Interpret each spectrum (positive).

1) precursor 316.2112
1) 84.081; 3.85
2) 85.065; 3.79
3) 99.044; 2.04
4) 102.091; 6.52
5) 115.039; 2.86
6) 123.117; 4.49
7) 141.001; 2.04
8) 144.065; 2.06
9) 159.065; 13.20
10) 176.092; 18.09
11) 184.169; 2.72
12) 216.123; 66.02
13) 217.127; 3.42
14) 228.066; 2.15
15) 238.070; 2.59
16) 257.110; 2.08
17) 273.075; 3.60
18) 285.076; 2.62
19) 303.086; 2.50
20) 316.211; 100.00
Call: [M+H]+ of C16H29NO5; best candidate, uncertain: COC(=O)CCC(=O)OCCN1C(C)(C)CC(O)CC1(C)C. Confidence 0.64. RT 0.5 min.
Candidates for C16H29NO5 [M+H]+, with the chance of each: COC(=O)CCC(=O)OCCN1C(C)(C)CC(O)CC1(C)C, p=0.64; C=C(CC(=O)OC)OOCCN1C(C)(C)CC(O)CC1(C)C, p=0.06; COC(=O)CCC(=O)OCCN1C(C)(C)CCC(O)C1(C)C, p=0.03; not listed, p=0.27

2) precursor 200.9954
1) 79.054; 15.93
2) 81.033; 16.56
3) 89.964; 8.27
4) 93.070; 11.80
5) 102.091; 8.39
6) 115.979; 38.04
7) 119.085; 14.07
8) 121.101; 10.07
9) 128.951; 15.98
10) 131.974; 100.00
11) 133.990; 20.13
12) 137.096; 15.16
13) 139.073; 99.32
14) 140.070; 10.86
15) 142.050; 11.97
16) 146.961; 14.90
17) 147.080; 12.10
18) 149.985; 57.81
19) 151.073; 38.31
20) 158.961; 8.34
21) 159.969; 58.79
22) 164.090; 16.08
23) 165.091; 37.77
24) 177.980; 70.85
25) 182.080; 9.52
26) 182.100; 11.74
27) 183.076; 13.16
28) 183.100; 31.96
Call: Probably not a sample metabolite as such: iron adduct ion, FeC5H9N2O3+. Confidence 0.96. RT 0.5 min.

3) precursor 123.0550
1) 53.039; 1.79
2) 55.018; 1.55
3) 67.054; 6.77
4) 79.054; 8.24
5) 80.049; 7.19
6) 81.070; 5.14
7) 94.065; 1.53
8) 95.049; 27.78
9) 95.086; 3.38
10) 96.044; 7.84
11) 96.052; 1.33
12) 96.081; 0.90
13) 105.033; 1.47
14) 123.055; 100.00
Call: Losses from the precursor: HCN to 96.044, HNCO to 80.049. Peaks explained: 96.044 C5H6NO+, 80.049 C5H6N+. Composition C6H7N2O+; not identified further. RT 0.5 min.

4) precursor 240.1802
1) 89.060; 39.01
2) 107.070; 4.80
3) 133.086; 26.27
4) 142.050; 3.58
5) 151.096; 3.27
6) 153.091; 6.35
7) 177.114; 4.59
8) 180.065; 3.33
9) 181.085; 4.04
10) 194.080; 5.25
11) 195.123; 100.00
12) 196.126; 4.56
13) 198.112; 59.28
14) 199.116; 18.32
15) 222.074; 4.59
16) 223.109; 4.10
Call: Losses from the precursor: C2H7N to 195.123. Likely formula C10H22O5 ([M+NH4]+, ion C10H26NO5+). Confidence 0.77. RT 0.5 min.
Candidates for C10H22O5 [M+NH4]+, with the chance of each: 3,6,9,12-Tetraoxatetradecan-1-ol, CCOCCOCCOCCOCCO, p=0.20; not listed, p=0.80

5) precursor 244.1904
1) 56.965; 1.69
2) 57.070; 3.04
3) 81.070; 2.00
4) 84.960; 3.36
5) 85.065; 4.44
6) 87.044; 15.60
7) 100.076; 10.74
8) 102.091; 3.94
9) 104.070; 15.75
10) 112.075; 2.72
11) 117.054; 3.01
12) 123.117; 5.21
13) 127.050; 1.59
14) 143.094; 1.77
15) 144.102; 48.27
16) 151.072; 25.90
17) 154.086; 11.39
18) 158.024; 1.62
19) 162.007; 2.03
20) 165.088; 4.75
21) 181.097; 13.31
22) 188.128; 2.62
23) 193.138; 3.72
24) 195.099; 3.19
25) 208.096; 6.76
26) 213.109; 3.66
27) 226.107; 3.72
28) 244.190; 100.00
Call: Fragment formulas: 144.102 C7H14NO2+, 104.070 C4H10NO2+, 100.076 C5H10NO+, 87.044 C4H7O2+. Likely formula C13H25NO3 ([M+H]+, ion C13H26NO3+). Confidence 0.86. RT 0.5 min.
Candidates for C13H25NO3 [M+H]+, with the chance of each: CC(=O)OCCN1C(C)(C)CC(O)CC1(C)C (in silico), p=0.09; CC1(C)CC(O)CC(C)(C)N1CCCC(=O)O, p=0.03; not listed, p=0.88

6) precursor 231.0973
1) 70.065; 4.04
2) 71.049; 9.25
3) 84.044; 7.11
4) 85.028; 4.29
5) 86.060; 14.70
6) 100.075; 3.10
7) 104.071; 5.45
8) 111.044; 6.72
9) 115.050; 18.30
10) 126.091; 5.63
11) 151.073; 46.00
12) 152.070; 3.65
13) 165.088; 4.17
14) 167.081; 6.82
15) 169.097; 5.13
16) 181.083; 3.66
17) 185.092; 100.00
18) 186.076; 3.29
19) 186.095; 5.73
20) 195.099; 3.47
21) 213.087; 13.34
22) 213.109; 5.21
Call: Losses from the precursor: H2O to 213.087, CH2O2 to 185.092. Best ion formula, uncertain: C9H15N2O5+. Confidence 0.89. RT 0.5 min.

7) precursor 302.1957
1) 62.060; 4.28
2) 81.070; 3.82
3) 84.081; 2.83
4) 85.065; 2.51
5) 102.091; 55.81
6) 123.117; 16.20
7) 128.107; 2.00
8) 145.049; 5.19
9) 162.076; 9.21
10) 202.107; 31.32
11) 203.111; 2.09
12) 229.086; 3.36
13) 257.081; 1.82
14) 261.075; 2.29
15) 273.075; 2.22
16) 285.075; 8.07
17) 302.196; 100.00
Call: Tentatively CC1(C)CC(OC(=O)CCC(=O)O)CC(C)(C)N1CCO or a related isomer (C15H27NO5, [M+H]+). Confidence 0.50. RT 0.5 min.
Candidates for C15H27NO5 [M+H]+, with the chance of each: CC1(C)CC(O)CC(C)(C)N1CCOC(=O)CCC(=O)O, p=0.30; CC1(C)CC(OC(=O)CCC(=O)O)CC(C)(C)N1CCO, p=0.30; not listed, p=0.40

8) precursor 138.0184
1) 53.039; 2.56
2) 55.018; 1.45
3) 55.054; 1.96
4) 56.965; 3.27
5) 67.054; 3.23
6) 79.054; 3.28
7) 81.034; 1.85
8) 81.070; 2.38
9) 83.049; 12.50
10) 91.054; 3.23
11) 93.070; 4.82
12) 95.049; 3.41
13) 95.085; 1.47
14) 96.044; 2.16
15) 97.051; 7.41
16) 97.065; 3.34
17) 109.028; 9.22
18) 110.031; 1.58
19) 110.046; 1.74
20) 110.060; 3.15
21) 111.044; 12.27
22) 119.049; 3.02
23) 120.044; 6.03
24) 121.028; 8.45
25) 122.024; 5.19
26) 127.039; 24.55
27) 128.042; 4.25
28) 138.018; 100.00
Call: Composition C6H4NO3+; not identified further. Possibly formed in the source. RT 0.5 min.

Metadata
Organism: Alternaria
Acquired on: Q Exactive
Study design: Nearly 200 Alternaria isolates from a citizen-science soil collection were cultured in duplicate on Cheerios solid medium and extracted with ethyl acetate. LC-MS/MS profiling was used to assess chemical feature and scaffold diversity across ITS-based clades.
Extract: ethyl acetate
Material: fungal culture extract
Method: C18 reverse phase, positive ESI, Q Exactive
Time: 3 weeks
Dataset: Chemical and Genetic Fungal Diversity
